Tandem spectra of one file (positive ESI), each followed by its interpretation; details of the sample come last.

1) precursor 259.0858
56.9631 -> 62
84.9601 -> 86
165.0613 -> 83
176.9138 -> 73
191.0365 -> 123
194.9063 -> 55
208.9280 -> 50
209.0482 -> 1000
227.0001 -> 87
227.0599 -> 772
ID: Reads as metal adduct ion. (p = 0.77). RT 635 s.

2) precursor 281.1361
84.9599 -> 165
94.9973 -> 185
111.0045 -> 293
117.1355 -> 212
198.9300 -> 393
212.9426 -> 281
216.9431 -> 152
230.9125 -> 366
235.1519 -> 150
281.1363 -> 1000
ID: No confident formula. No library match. RT 642 s.

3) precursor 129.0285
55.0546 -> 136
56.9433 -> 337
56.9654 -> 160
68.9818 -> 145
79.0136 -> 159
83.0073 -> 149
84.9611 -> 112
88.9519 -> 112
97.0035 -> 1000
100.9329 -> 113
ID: Reads as inorganic or metal-containing ion. This scan alone may not settle the call. (p = 0.77). RT 609 s.

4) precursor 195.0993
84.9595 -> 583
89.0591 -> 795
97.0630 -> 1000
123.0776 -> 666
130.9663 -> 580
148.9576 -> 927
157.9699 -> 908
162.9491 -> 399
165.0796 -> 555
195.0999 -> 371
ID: No confident formula. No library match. RT 641 s.

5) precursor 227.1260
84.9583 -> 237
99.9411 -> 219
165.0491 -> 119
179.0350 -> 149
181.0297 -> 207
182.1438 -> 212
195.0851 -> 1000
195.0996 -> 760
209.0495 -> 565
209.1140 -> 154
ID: Losses from the precursor: H2O to 209.1140, CH4O to 195.0996. No confident formula. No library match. RT 638 s.

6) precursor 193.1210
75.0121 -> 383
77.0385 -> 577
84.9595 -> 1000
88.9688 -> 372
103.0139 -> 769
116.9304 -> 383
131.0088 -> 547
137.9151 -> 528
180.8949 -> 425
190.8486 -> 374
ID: No confident formula. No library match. RT 625 s.

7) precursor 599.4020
81.0334 -> 285 (C5H5O+)
210.1497 -> 585 (C12H20NO2+)
228.1609 -> 487 (C12H22NO3+)
337.2126 -> 460 (C18H29N2O4+)
355.2235 -> 469 (C18H31N2O5+)
436.3195 -> 237
454.3282 -> 355 (C24H44N3O5+)
563.3792 -> 267 (C30H51N4O6+ (loss of 2 H2O))
581.3904 -> 939 (C30H53N4O7+ (loss of H2O))
599.4011 -> 1000 (C30H55N4O8+ (precursor))
ID: Ion C30H55N4O8+, likely [M+H]+ of C30H54N4O8; structure open. This scan alone may not settle the call. (p = 0.89). RT 631 s.
Structure candidates for C30H54N4O8 [M+H]+, most likely first: 0.10 O=C(O)CCCCC(=O)NCCCCCCNC(=O)CCCCC(=O)NCCCCCCNC(=O)CCCCC(=O)O (in silico); 0.04 O=C(O)CCCCCNC(=O)CCCCCNC(=O)CCCCCNC(=O)CCCCCNC(=O)CCCCC(=O)O; 0.86 other

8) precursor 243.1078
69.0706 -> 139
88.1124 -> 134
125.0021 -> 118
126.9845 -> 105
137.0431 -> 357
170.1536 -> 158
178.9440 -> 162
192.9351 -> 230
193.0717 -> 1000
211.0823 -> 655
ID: Losses from the precursor: CH4O to 211.0823. No confident formula. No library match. RT 634 s.

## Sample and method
Organism: Mus musculus
Instrument: 6545 Q-TOF LC/MS
Study design: Bronchoalveolar lavage fluid from mice with or without induced acute respiratory distress syndrome was analysed by untargeted metabolomics. ARDS mice were treated with engineered extracellular vesicles carrying IL-10 or IL-4, and compared with sham-treated and LPS-only mice and with healthy controls.
This injection: treatment: IL-10 engineered extracellular vesicles; material: bronchoalveolar lavage fluid; extract: chloroform-methanol-water (1:3:1); health: ARDS (acute respiratory distress syndrome); latitude and longitude as deposited: 40.00 N, 83.02 W
Dataset: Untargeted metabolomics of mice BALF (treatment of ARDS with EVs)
